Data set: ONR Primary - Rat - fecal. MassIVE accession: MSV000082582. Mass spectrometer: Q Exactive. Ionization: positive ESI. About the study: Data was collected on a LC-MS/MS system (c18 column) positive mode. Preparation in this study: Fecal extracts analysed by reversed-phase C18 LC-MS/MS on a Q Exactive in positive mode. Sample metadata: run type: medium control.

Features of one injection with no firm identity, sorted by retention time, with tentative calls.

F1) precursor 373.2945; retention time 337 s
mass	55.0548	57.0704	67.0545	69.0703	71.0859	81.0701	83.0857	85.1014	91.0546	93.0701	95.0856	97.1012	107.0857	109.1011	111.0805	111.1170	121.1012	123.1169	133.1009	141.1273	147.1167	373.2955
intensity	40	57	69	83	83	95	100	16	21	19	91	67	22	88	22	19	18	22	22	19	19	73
ann	C4H7+	C4H9+	C5H7+	C5H9+	C5H11+	C6H9+	C6H11+	C6H13+	C7H7+	C7H9+	C7H11+	C7H13+	C8H11+	C8H13+	C7H11O+	C8H15+	C9H13+	C9H15+	C10H13+	C9H17O+	C11H15+	precursor
Call: A weak lead: MG 18:1;O, C21H40O5, [M+H]+. Confidence 0.56.

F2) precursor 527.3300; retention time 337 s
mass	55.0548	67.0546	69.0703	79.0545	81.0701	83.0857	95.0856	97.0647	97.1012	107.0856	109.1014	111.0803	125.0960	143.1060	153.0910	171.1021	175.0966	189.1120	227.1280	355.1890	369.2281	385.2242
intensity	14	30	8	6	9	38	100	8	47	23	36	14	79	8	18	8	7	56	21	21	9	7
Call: Small ions: 171.1021 C9H15O3+, 153.0910 C9H13O2+, 125.0960 C8H13O+, 111.0803 C7H11O+, 109.1014 C8H13+, 107.0856 C8H11+, 97.1012 C7H13+, 97.0647 C6H9O+, 95.0856 C7H11+, 83.0857 C6H11+, 81.0701 C6H9+, 79.0545 C6H7+, 69.0703 C5H9+, 67.0546 C5H7+, 55.0548 C4H7+. No confident formula. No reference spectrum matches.

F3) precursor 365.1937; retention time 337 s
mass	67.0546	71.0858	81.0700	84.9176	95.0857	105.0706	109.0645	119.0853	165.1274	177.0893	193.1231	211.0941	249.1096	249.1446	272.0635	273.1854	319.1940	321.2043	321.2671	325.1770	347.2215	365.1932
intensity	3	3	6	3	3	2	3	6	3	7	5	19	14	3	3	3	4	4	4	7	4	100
ann	C5H7+	C5H11+	C6H9+	-	C7H11+	C8H9+	C7H9O+	C9H11+	C11H17O+	C9H14NaO2+	C12H17O2+	C9H16NaO4+	C12H18NaO4+	-	-	C18H25O2+	-	C17H30NaO4+	-	-	-	precursor
Call: Ion formula probably C18H30NaO6+. Another ion of the same compound would help confirm this. Confidence 0.73.

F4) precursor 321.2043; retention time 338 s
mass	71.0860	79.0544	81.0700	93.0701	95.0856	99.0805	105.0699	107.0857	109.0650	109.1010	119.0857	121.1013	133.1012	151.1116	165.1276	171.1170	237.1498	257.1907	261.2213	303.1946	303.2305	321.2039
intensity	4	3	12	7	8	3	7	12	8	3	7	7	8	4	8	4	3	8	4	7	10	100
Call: Losses from the precursor: H2O to 303.1946. Small ions: 171.1170 C13H15+, 165.1276 C11H17O+, 151.1116 C10H15O+, 133.1012 C10H13+, 121.1013 C9H13+, 119.0857 C9H11+, 109.1010 C8H13+, 109.0650 C7H9O+, 107.0857 C8H11+, 105.0699 C8H9+, 99.0805 C6H11O+, 95.0856 C7H11+, 93.0701 C7H9+, 81.0700 C6H9+, 79.0544 C6H7+, 71.0860 C5H11+. No confident formula. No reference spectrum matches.

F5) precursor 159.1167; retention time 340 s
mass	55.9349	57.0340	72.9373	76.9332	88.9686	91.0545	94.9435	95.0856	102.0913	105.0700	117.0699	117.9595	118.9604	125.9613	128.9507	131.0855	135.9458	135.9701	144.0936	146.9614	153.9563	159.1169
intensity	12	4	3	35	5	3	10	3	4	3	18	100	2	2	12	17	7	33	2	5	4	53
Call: Composition C12H15+; not identified further. A better scan would help confirm this. Much of the strong signal is not assigned to this ion.

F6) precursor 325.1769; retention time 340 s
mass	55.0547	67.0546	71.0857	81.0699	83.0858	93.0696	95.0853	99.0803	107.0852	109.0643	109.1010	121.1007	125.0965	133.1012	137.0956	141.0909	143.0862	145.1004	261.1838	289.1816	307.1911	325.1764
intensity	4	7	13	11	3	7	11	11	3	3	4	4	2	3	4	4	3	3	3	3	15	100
ann	C4H7+	C5H7+	C5H11+	C6H9+	C6H11+	C7H9+	C7H11+	C6H11O+	C8H11+	C7H9O+	C8H13+	C9H13+	C8H13O+	C10H13+	C9H13O+	C8H13O2+	C11H11+	C11H13+	-	-	-	precursor
Call: Ion formula probably C19H26NaO3+. Confidence 0.68.

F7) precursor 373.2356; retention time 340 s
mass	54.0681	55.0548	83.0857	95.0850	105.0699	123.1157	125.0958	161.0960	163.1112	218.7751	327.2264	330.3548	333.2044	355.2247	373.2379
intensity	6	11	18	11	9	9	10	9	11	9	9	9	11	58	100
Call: Losses from the precursor: H2O to 355.2247. Small ions: 125.0958 C8H13O+, 105.0699 C8H9+, 95.0850 C7H11+, 83.0857 C6H11+. No confident formula. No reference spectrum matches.

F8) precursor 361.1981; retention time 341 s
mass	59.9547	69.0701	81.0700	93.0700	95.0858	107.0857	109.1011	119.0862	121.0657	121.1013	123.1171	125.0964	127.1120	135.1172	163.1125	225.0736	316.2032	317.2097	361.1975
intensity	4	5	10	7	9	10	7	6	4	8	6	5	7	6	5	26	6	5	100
ann	-	C5H9+	C6H9+	C7H9+	C7H11+	C8H11+	C8H13+	C9H11+	C8H9O+	C9H13+	C9H15+	C8H13O+	C8H15O+	C10H15+	C11H15O+	C9H14NaO5+	-	C18H30NaO3+	precursor
Call: Ion formula probably C19H30NaO5+. Confidence 0.79.

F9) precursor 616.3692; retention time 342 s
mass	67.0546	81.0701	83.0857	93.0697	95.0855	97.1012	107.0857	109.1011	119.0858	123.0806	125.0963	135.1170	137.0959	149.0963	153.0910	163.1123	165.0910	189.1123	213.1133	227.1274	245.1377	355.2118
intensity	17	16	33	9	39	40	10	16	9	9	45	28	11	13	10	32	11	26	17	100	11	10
ann	C5H7+	C6H9+	C6H11+	C7H9+	C7H11+	C7H13+	C8H11+	C8H13+	C9H11+	C8H11O+	C8H13O+	C10H15+	C9H13O+	C10H13O+	C9H13O2+	C11H15O+	C10H13O2+	C9H17O4+	-	C12H19O4+	C12H21O5+	C19H31O6+
Call: Ion formula probably C31H54NO11+. Confidence 0.59.

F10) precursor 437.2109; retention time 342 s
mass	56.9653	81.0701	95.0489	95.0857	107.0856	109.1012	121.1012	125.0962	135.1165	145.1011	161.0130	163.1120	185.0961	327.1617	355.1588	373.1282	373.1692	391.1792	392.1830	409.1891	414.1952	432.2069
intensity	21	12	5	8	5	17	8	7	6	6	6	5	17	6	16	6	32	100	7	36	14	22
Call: Small ions: 163.1120 C11H15O+, 145.1011 C11H13+, 135.1165 C10H15+, 125.0962 C8H13O+, 121.1012 C9H13+, 109.1012 C8H13+, 107.0856 C8H11+, 95.0857 C7H11+, 95.0489 C6H7O+, 81.0701 C6H9+. No confident formula. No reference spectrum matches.

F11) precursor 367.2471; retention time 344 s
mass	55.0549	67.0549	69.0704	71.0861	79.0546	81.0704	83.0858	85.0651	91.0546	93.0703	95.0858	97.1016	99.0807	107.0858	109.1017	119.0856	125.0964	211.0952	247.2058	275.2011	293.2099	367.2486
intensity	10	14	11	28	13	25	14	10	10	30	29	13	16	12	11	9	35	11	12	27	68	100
ann	C4H7+	C5H7+	C5H9+	C5H11+	C6H7+	C6H9+	C6H11+	C5H9O+	C7H7+	C7H9+	C7H11+	C7H13+	C6H11O+	C8H11+	C8H13+	C9H11+	C8H13O+	-	C17H27O+	C18H27O2+	-	precursor
Call: Composition C21H35O5+; not identified further. Confidence 0.95.

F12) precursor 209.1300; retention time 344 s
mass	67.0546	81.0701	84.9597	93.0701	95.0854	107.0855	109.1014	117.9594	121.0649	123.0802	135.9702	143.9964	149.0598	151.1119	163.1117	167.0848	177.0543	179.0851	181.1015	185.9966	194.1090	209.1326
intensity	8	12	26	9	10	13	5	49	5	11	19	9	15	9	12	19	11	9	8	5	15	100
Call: Small ions: 163.1117 C11H15O+, 151.1119 C10H15O+, 123.0802 C8H11O+, 121.0649 C8H9O+, 109.1014 C8H13+, 107.0855 C8H11+, 95.0854 C7H11+, 93.0701 C7H9+, 81.0701 C6H9+, 67.0546 C5H7+. No confident formula. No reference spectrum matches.

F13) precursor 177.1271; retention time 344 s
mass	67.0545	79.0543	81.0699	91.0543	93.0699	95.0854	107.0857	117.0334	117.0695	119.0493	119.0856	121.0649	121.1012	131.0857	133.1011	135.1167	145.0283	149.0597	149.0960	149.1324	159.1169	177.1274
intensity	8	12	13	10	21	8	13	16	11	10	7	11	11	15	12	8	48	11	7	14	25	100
ann	C5H7+	C6H7+	C6H9+	C7H7+	C7H9+	C7H11+	C8H11+	-	C9H9+	C8H7O+	C9H11+	C8H9O+	C9H13+	C10H11+	C10H13+	C10H15+	-	-	C10H13O+	C11H17+	C12H15+	precursor
Call: Composition C12H17O+; not identified further. Confidence 1.00.

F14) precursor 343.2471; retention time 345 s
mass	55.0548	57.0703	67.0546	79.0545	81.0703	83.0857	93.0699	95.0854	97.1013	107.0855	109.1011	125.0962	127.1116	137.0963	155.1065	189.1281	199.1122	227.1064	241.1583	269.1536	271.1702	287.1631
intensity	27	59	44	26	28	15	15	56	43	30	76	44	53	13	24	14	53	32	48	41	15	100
ann	C4H7+	C4H9+	C5H7+	C6H7+	C6H9+	C6H11+	C7H9+	C7H11+	C7H13+	C8H11+	C8H13+	C8H13O+	C8H15O+	C9H13O+	C9H15O2+	-	-	-	C17H21O+	-	-	-
Call: Composition C19H35O5+; not identified further. Confidence 1.00.

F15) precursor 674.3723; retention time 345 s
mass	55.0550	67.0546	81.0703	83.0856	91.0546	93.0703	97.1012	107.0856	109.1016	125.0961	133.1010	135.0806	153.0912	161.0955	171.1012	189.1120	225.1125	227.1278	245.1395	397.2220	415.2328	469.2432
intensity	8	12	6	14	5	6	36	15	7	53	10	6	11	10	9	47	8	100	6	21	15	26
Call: Small ions: 171.1012 C9H15O3+, 153.0912 C9H13O2+, 135.0806 C9H11O+, 133.1010 C10H13+, 125.0961 C8H13O+, 109.1016 C8H13+, 107.0856 C8H11+, 97.1012 C7H13+, 93.0703 C7H9+, 91.0546 C7H7+, 83.0856 C6H11+, 81.0703 C6H9+, 67.0546 C5H7+. Ranked ion formulas (unconfirmed): C33H56NO13+ (94% of fragment height). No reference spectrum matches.

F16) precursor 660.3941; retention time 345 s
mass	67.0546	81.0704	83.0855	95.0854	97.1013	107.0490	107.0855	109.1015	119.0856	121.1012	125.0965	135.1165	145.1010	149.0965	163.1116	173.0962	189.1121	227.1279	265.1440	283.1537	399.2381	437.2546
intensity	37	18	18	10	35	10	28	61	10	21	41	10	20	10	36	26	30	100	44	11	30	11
ann	C5H7+	C6H9+	C6H11+	C7H11+	C7H13+	C7H7O+	C8H11+	C8H13+	C9H11+	C9H13+	C8H13O+	C10H15+	C11H13+	C10H13O+	C11H15O+	C12H13O+	C9H17O4+	C12H19O4+	C15H21O4+	C15H23O5+	C21H35O7+	C24H37O7+
Call: Ion formula probably C33H58NO12+. Confidence 0.56.

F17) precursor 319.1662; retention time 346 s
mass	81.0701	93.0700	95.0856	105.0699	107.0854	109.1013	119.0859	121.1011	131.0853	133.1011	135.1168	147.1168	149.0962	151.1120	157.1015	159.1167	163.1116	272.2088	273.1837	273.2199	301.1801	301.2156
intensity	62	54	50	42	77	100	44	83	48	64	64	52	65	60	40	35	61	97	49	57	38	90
ann	C6H9+	C7H9+	C7H11+	C8H9+	C8H11+	C8H13+	C9H11+	C9H13+	C10H11+	C10H13+	C10H15+	C11H15+	C10H13O+	C10H15O+	C12H13+	C12H15+	C11H15O+	-	-	-	-	-
Call: Ion formula probably C20H24NaO2+. Another ion of the same compound would help confirm this. Confidence 0.87.

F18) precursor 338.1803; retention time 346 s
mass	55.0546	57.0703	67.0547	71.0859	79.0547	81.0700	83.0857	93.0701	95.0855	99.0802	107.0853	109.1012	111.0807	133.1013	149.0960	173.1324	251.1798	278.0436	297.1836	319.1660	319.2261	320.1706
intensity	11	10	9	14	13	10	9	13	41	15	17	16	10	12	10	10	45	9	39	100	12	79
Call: Losses from the precursor: H2O to 320.1706. Small ions: 173.1324 C13H17+, 149.0960 C10H13O+, 133.1013 C10H13+, 111.0807 C7H11O+, 109.1012 C8H13+, 107.0853 C8H11+, 99.0802 C6H11O+, 95.0855 C7H11+, 93.0701 C7H9+, 83.0857 C6H11+, 81.0700 C6H9+, 79.0547 C6H7+, 71.0859 C5H11+, 67.0547 C5H7+, 57.0703 C4H9+, 55.0546 C4H7+. No confident formula. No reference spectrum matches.

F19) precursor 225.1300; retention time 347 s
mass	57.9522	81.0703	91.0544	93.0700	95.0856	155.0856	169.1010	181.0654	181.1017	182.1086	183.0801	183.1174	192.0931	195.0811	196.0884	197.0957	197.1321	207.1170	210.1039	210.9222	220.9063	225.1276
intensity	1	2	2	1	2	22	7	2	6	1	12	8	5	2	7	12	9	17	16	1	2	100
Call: Small ions: 95.0856 C7H11+, 93.0700 C7H9+, 91.0544 C7H7+, 81.0703 C6H9+. No confident formula. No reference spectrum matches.

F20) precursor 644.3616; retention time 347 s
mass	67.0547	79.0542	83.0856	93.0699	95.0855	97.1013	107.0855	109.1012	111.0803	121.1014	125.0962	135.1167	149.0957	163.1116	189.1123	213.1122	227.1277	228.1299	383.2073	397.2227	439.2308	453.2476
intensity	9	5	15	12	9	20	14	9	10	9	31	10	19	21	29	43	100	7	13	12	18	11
ann	C5H7+	C6H7+	C6H11+	C7H9+	C7H11+	C7H13+	C8H11+	C8H13+	C7H11O+	C9H13+	C8H13O+	C10H15+	C10H13O+	C11H15O+	C9H17O4+	C11H17O4+	C12H19O4+	-	C20H31O7+	C21H33O7+	C21H36NaO8+	-
Call: Ion formula probably C30H55NNaO12+. Another ion of the same compound would help confirm this. Confidence 0.56.

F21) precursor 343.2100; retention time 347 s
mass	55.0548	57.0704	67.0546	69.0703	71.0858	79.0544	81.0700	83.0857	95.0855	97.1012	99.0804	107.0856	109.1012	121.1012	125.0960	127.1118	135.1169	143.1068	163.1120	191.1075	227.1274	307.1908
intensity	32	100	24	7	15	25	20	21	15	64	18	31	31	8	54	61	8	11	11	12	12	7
ann	C4H7+	C4H9+	C5H7+	C5H9+	C5H11+	C6H7+	C6H9+	C6H11+	C7H11+	C7H13+	C6H11O+	C8H11+	C8H13+	C9H13+	C8H13O+	C8H15O+	C10H15+	C8H15O2+	C11H15O+	-	C12H19O4+	C18H27O4+
Call: Ion formula probably C18H31O6+. Confidence 0.81.

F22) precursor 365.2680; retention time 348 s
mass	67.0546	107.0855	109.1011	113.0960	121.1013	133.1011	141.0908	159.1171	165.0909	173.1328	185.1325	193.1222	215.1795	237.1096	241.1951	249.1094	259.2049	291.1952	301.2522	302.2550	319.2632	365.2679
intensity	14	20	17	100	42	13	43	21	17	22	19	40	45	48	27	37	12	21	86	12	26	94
ann	C5H7+	C8H11+	C8H13+	C7H13O+	C9H13+	C10H13+	C8H13O2+	C12H15+	C10H13O2+	C13H17+	C14H17+	C12H17O2+	C16H23+	-	-	-	C18H27O+	C18H27O3+	C21H33O+	-	C21H35O2+	precursor
Call: Ion C22H37O4+, likely [M+H]+ of C22H36O4; structure open. Confidence 0.84.
